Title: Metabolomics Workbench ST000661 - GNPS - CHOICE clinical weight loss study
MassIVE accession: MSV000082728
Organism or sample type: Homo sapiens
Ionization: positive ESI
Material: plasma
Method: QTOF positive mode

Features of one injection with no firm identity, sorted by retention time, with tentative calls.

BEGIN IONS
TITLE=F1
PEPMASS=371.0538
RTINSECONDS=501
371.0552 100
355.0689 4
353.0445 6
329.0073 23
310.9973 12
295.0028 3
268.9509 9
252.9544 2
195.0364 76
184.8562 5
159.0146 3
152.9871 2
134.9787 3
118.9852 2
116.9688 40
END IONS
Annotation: Likely metal adduct ion.

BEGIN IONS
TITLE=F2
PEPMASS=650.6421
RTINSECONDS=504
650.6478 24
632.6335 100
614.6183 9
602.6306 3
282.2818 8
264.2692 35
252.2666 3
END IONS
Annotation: Tentatively the lipid Cer 42:1;O2 (C42H83NO3, [M+H]+).
Fragment ions: m/z 264.2692 C18H34N+; m/z 632.6335 C42H82NO2+; m/z 650.6478 C42H84NO3+ precursor

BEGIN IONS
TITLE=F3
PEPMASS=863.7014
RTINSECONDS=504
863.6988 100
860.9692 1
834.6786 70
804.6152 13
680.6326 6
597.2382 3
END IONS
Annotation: Tentative composition C49H97N2NaO6P+. A better scan would help confirm this.

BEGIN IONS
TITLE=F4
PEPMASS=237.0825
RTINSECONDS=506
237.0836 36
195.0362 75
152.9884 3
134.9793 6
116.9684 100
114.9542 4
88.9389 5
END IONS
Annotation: Reads as calcium adduct ion (CaC8H21O3S+).

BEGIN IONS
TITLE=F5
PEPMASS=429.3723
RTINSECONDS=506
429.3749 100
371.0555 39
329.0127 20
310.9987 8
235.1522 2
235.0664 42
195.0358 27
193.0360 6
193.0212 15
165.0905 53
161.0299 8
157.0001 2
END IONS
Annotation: The ion is C29H49O2+. A better scan would help confirm this.

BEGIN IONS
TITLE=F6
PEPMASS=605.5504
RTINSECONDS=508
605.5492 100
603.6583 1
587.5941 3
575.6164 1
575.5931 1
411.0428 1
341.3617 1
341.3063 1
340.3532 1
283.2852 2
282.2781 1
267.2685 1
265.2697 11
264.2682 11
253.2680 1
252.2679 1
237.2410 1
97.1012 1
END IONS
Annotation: Tentative composition C39H73O4+. This ion alone may not settle the call.

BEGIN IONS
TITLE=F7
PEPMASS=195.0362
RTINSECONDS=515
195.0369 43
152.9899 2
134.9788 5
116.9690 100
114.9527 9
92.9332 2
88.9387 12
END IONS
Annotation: Likely inorganic or metal-containing ion.

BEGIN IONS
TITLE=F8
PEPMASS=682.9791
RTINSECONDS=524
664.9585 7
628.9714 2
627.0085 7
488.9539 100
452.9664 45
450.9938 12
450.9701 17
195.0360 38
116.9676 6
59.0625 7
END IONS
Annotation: Likely inorganic or metal-containing ion.

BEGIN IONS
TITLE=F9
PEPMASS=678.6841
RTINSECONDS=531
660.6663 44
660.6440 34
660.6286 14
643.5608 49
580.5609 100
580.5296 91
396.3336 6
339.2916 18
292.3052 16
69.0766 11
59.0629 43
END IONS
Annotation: Likely inorganic or metal-containing ion.

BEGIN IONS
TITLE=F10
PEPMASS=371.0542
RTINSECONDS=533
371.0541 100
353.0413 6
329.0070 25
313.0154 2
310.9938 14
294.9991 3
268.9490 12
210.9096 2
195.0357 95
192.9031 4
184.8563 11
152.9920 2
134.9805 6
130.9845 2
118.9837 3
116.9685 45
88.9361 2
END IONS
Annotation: Likely metal adduct ion.

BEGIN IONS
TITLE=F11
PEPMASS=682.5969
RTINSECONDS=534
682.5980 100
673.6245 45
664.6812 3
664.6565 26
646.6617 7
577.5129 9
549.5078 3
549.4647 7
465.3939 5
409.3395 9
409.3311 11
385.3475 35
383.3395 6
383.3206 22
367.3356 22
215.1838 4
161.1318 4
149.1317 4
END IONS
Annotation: Tentative composition C41H80NO6+.

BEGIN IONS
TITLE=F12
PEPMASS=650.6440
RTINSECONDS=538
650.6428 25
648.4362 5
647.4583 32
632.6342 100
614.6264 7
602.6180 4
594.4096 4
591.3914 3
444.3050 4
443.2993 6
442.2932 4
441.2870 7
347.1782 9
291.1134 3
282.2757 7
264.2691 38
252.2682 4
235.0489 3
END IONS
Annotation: Tentative composition C42H84NO3+. This ion alone may not settle the call.
Fragment ions: m/z 264.2691 C18H34N+; m/z 614.6264 C42H80NO+; m/z 632.6342 C42H82NO2+; m/z 650.6428 C42H84NO3+ precursor

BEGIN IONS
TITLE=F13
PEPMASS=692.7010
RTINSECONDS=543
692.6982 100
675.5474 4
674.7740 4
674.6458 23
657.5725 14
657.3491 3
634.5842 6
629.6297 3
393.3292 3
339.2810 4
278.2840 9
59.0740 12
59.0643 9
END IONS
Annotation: Likely inorganic or metal-containing ion. A better scan would help confirm this.

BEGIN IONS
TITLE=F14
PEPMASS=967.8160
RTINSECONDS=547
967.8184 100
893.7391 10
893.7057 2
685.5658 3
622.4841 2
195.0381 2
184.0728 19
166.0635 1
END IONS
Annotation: C57H112N2O7P+; most likely C57H111N2O7P as [M+H]+. No structure assigned.
Fragment ions: m/z 166.0635 C5H13NO3P+; m/z 184.0728 C5H15NO4P+; m/z 685.5658 C39H78N2O5P+; m/z 893.7391 C54H102O7P+; m/z 967.8184 C57H112N2O7P+ precursor

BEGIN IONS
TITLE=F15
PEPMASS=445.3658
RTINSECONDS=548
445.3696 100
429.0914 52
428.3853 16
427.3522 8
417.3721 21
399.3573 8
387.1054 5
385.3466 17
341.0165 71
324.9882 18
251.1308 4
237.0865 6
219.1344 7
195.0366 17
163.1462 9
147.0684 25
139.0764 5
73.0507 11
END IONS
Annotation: Likely siloxane background ion.

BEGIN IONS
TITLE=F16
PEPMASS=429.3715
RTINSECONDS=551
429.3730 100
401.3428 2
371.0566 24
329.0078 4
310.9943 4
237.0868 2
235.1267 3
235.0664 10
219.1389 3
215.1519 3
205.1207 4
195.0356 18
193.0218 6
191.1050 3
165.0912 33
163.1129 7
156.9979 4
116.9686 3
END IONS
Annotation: The ion is C29H49O2+. A better scan would help confirm this.

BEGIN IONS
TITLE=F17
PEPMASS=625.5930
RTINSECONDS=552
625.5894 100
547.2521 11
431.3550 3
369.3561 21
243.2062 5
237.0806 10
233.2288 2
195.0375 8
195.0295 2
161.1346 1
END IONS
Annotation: Tentative composition C43H77O2+.

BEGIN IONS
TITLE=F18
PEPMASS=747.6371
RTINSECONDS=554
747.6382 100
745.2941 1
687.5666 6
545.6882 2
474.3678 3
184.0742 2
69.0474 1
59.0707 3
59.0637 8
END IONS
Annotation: Tentative composition C42H88N2O6P+.

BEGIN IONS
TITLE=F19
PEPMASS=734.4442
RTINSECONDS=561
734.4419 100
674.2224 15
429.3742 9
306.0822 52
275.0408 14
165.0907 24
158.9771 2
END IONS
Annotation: Ranked ion formulas (unconfirmed): C33H69NO14P+ 0.11; C38H65NNaO11+ 0.10.

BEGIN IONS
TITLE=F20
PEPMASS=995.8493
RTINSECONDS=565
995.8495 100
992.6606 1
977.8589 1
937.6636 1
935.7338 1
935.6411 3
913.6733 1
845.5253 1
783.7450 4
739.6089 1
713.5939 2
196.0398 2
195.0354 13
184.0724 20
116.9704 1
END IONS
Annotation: [M]+ of C59H116N2O7P; a weak lead is CCCCCCCCC=CCCCCCCCCCCCC(=O)NC(COP(=O)(O)OCC[N+](C)(C)C)C(C=CCCCCCCCCCCCCC)OC(=O)CCCCCCCCCCCCC or something close to it. A better scan would help confirm this.
Fragment ions: m/z 184.0724 C9H12O4+•; m/z 713.5939 C41H82N2O5P+; m/z 995.8495 C59H116N2O7P+ precursor

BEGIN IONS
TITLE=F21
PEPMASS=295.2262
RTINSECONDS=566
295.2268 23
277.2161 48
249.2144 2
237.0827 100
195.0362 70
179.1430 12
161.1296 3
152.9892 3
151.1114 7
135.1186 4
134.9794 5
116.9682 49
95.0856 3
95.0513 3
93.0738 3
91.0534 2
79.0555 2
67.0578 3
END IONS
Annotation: Tentative composition C18H31O3+. This ion alone may not settle the call. Much of the strong signal is not assigned to this ion.

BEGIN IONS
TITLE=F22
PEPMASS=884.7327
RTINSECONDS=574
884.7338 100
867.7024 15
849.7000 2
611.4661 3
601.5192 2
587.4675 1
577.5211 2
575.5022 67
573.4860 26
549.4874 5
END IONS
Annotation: Tentative composition C55H98NO7+.
Fragment ions: m/z 549.4874 C35H65O4+; m/z 573.4860 C37H65O4+; m/z 575.5022 C37H67O4+; m/z 884.7338 C55H98NO7+ precursor

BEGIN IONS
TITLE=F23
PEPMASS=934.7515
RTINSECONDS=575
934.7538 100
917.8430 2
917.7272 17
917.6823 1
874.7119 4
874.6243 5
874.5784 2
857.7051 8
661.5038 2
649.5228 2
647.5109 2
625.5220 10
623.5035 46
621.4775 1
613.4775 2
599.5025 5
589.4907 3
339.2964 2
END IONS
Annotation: Tentative composition C59H100NO7+.
Fragment ions: m/z 599.5025 C39H67O4+; m/z 623.5035 C41H67O4+; m/z 661.5038 C40H69O7+; m/z 857.7051 C57H93O5+; m/z 917.7272 C59H97O7+; m/z 934.7538 C59H100NO7+ precursor

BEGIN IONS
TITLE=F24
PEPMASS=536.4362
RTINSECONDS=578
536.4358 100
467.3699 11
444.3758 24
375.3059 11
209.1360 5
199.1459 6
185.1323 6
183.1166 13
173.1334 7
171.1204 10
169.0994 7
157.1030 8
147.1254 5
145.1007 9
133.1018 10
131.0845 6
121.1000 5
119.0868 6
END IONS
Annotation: By mass alone: 173.1334 C13H17+, 145.1007 C11H13+, 133.1018 C10H13+.

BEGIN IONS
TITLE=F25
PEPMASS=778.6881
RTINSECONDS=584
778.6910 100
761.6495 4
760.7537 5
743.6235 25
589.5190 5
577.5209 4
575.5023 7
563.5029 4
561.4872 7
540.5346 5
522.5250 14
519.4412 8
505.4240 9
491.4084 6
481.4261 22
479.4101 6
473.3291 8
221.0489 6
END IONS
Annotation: The ion is C48H92NO6+. Class: Glycerolipids.
Fragment ions: m/z 479.4101 C30H55O4+; m/z 481.4261 C30H57O4+; m/z 491.4084 C31H55O4+; m/z 505.4240 C32H57O4+; m/z 519.4412 C33H59O4+; m/z 522.5250 C34H68NO2+; m/z 540.5346 C34H70NO3+; m/z 561.4872 C36H65O4+; m/z 563.5029 C36H67O4+; m/z 575.5023 C37H67O4+; m/z 577.5209 C37H69O4+; m/z 589.5190 C38H69O4+; m/z 778.6910 C48H92NO6+ precursor
